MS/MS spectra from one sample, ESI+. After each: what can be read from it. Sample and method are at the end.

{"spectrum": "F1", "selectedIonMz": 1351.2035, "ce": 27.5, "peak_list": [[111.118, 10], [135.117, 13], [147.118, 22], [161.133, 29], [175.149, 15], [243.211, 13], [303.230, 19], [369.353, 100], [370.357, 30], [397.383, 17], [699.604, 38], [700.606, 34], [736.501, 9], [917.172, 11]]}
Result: Low-mass fragments fit 161.133 C12H17+, 147.118 C11H15+, 135.117 C10H15+, 111.118 C8H15+. The spectrum may be mixed. Eluted at 21.8 min.

{"spectrum": "F2", "selectedIonMz": 651.6074, "ce": 27.5, "chargeState": "1+", "peak_list": [[81.070, 100, "C6H9+"], [83.086, 11, "C6H11+"], [91.951, 38], [93.070, 11, "C7H9+"], [95.086, 36, "C7H11+"], [97.102, 15, "C7H13+"], [109.102, 21, "C8H13+"], [121.102, 11, "C9H13+"], [123.118, 11, "C9H15+"], [137.133, 11, "C10H17+"], [149.133, 14, "C11H17+"], [363.327, 65, "C24H43O2+"], [369.354, 20, "C27H45+"], [375.327, 12, "C25H43O2+"]]}
Result: Tentatively the lipid CE 18:1 (C45H78O2, [M+H]+). Eluted at 21.8 min.

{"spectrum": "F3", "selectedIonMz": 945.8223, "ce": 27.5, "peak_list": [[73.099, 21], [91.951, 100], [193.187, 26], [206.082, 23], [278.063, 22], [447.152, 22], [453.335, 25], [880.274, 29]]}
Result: Tentative composition C61H110NaO5+. This ion alone may not settle the call. Some main peaks are unassigned, so the spectrum may be mixed. Eluted at 21.8 min.

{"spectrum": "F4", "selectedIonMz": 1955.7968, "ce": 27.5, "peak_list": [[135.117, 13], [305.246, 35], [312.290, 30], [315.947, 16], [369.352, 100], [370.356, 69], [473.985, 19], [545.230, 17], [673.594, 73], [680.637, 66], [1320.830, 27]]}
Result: Tentative composition C126H236NO12+. This ion alone may not settle the call. Eluted at 21.9 min.

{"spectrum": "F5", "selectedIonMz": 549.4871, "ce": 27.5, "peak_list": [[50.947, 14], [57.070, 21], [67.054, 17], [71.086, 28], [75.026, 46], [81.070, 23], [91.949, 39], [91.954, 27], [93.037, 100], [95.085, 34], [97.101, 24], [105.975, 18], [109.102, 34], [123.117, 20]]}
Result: Low-mass fragments fit 123.117 C9H15+, 109.102 C8H13+, 97.101 C7H13+, 95.085 C7H11+, 81.070 C6H9+, 71.086 C5H11+, 67.054 C5H7+, 57.070 C4H9+. Eluted at 21.9 min.

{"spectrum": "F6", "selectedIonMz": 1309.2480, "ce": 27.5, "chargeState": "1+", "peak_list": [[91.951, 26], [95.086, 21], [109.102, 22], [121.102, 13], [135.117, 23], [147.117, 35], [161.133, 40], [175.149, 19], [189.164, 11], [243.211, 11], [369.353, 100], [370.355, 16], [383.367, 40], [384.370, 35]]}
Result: Low-mass fragments fit 161.133 C12H17+, 147.117 C11H15+, 135.117 C10H15+, 121.102 C9H13+, 109.102 C8H13+, 95.086 C7H11+. Eluted at 21.9 min.

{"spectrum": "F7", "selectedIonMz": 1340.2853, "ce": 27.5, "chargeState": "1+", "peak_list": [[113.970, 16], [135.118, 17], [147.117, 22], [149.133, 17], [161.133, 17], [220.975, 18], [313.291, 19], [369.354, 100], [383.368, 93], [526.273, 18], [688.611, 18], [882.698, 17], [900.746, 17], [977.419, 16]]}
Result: Low-mass fragments fit 161.133 C12H17+, 149.133 C11H17+, 147.117 C11H15+, 135.118 C10H15+. Eluted at 21.9 min.

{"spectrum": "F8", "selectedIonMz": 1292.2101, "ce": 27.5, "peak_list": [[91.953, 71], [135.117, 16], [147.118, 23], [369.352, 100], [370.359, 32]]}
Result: Low-mass fragments fit 147.118 C11H15+, 135.117 C10H15+. Eluted at 22.0 min.

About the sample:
Mass spectrometer: Thermo Q Exactive Orbitrap
Sample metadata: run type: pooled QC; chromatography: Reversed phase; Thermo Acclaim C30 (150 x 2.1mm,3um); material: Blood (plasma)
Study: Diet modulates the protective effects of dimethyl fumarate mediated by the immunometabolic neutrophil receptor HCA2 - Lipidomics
